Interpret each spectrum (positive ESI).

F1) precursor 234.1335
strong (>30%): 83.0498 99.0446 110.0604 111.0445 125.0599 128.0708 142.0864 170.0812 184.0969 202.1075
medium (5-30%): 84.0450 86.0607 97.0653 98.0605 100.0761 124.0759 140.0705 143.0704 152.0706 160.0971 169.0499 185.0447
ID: Tentatively N-(4-hydroxy-2,5-dimethoxy-6-methyloxan-3-yl)acetamide, COC1OC(C)C(OC)C(O)C1NC(C)=O or a related isomer (C10H19NO5, [M+H]+). Class: Organooxygen compounds. Confidence 0.51. Retention 1.4 min.
Assigned peaks: 83.0498 C5H7O+; 84.0450 C4H6NO+; 86.0607 C4H8NO+; 97.0653 C6H9O+; 98.0605 C5H8NO+; 99.0446 C5H7O2+; 100.0761 C5H10NO+; 110.0604 C6H8NO+; 111.0445 C6H7O2+; 124.0759 C7H10NO+; 125.0599 C7H9O2+; 128.0708 C6H10NO2+; 140.0705 C7H10NO2+ (C3H10O3 lost); 142.0864 C7H12NO2+ (C3H8O3 lost); 143.0704 C7H11O3+ (C3H9NO2 lost); 152.0706 C8H10NO2+ (C2H10O3 lost); 160.0971 C7H14NO3+ (C3H6O2 lost); 170.0812 C8H12NO3+ (C2H8O2 lost); 184.0969 C9H14NO3+ (CH6O2 lost); 202.1075 C9H16NO4+ (CH4O lost)

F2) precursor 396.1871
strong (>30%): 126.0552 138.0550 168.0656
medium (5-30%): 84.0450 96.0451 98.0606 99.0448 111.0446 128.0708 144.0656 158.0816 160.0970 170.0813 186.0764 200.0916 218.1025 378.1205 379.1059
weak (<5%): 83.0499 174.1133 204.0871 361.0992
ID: Tentatively COC1OC(C)C(OC2OC(CO)C(O)C(OC)C2NC(C)=O)C(O)C1O or a related isomer (C16H29NO10, [M+H]+). Class: Organooxygen compounds. Confidence 0.50. Retention 1.5 min.
Assigned peaks: 83.0499 C5H7O+; 84.0450 C4H6NO+; 96.0451 C5H6NO+; 98.0606 C5H8NO+; 99.0448 C5H7O2+; 111.0446 C6H7O2+; 126.0552 C6H8NO2+; 128.0708 C6H10NO2+; 138.0550 C7H8NO2+; 144.0656 C6H10NO3+; 158.0816 C7H12NO3+; 160.0970 C7H14NO3+; 168.0656 C8H10NO3+; 170.0813 C8H12NO3+; 174.1133 C8H16NO3+; 186.0764 C8H12NO4+; 200.0916 C9H14NO4+; 204.0871 C8H14NO5+; 218.1025 C9H16NO5+

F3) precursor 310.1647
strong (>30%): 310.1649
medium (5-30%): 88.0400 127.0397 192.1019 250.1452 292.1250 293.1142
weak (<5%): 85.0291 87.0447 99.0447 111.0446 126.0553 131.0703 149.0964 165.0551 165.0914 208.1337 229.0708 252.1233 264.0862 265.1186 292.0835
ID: Best ion formula, uncertain: C16H24NO5+. Confidence 0.75. Retention 1.5 min.
Assigned peaks: 85.0291 C4H5O2+; 87.0447 C4H7O2+; 88.0400 C3H6NO2+; 99.0447 C5H7O2+; 111.0446 C6H7O2+; 126.0553 C6H8NO2+; 127.0397 C6H7O3+; 131.0703 C6H11O3+; 149.0964 C10H13O+; 165.0551 C9H9O3+; 165.0914 C10H13O2+; 192.1019 C11H14NO2+; 208.1337 C12H18NO2+; 250.1452 C14H20NO3+ (C2H4O2 lost); 252.1233 C13H18NO4+ (C3H6O lost); 310.1649 C16H24NO5+ precursor

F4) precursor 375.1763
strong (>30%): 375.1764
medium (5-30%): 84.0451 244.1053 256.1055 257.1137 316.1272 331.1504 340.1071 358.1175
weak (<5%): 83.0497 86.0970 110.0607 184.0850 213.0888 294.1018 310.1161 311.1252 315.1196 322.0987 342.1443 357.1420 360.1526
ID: C16H27N2O8+; most likely C16H26N2O8 as [M+H]+. No structure assigned. This scan alone may not settle the call. Confidence 0.75. Retention 1.5 min.
Assigned peaks: 83.0497 C5H7O+; 84.0451 C4H6NO+; 86.0970 C5H12N+; 110.0607 C6H8NO+; 184.0850 C8H12N2O3+•; 244.1053 C10H16N2O5+•; 256.1055 C11H16N2O5+•; 257.1137 C11H17N2O5+; 310.1161 C14H18N2O6+•; 311.1252 C14H19N2O6+ (C2H8O2 lost); 315.1196 C13H19N2O7+ (C3H8O lost); 316.1272 C13H20N2O7+•; 331.1504 C14H23N2O7+ (C2H4O lost); 342.1443 C15H22N2O7+•; 357.1420 C16H23NO8+•; 360.1526 C15H24N2O8+•; 375.1764 C16H27N2O8+ precursor

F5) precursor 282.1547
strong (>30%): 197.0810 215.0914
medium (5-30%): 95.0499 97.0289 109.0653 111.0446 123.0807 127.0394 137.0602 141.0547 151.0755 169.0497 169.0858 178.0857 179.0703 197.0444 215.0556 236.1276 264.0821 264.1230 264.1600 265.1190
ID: Best ion formula, uncertain: C11H24NO7+. Confidence 0.76. Retention 1.5 min.
Assigned peaks: 95.0499 C6H7O+; 97.0289 C5H5O2+; 109.0653 C7H9O+; 111.0446 C6H7O2+; 123.0807 C8H11O+; 127.0394 C6H7O3+; 137.0602 C8H9O2+; 141.0547 C7H9O3+; 151.0755 C9H11O2+; 169.0497 C8H9O4+; 169.0858 C9H13O3+; 179.0703 C10H11O3+; 197.0810 C10H13O4+ (CH11NO3 lost); 215.0914 C10H15O5+ (CH9NO2 lost)

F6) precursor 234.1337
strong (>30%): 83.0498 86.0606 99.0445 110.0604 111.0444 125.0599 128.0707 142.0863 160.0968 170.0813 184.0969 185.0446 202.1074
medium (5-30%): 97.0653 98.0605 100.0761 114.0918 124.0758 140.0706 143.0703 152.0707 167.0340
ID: Tentatively N-(4-hydroxy-2,5-dimethoxy-6-methyloxan-3-yl)acetamide, COC1OC(C)C(OC)C(O)C1NC(C)=O or a related isomer (C10H19NO5, [M+H]+). Class: Organooxygen compounds. Confidence 0.51. Retention 1.5 min.
Assigned peaks: 83.0498 C5H7O+; 86.0606 C4H8NO+; 97.0653 C6H9O+; 98.0605 C5H8NO+; 99.0445 C5H7O2+; 100.0761 C5H10NO+; 110.0604 C6H8NO+; 111.0444 C6H7O2+; 114.0918 C6H12NO+; 124.0758 C7H10NO+; 125.0599 C7H9O2+; 128.0707 C6H10NO2+; 140.0706 C7H10NO2+ (C3H10O3 lost); 142.0863 C7H12NO2+ (C3H8O3 lost); 143.0703 C7H11O3+ (C3H9NO2 lost); 152.0707 C8H10NO2+ (C2H10O3 lost); 160.0968 C7H14NO3+ (C3H6O2 lost); 170.0813 C8H12NO3+ (C2H8O2 lost); 184.0969 C9H14NO3+ (CH6O2 lost); 202.1074 C9H16NO4+ (CH4O lost)

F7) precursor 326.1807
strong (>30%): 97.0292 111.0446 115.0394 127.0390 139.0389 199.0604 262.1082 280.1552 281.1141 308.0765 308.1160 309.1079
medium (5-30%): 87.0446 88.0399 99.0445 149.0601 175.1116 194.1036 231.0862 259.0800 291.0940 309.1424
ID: Best ion formula, uncertain: C13H28NO8+. Another ion of the same compound would help confirm this. Retention 1.6 min.

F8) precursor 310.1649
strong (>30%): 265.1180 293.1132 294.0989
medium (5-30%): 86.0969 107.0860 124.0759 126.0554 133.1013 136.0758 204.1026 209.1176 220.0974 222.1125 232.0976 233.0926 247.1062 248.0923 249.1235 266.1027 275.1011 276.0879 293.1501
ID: Best ion formula, uncertain: C16H24NO5+. This scan alone may not settle the call. Some main peaks are unassigned, so the spectrum may be mixed. Retention 1.6 min.

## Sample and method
Source given for the study: environmental samples
MS platform: Q Exactive
Preparation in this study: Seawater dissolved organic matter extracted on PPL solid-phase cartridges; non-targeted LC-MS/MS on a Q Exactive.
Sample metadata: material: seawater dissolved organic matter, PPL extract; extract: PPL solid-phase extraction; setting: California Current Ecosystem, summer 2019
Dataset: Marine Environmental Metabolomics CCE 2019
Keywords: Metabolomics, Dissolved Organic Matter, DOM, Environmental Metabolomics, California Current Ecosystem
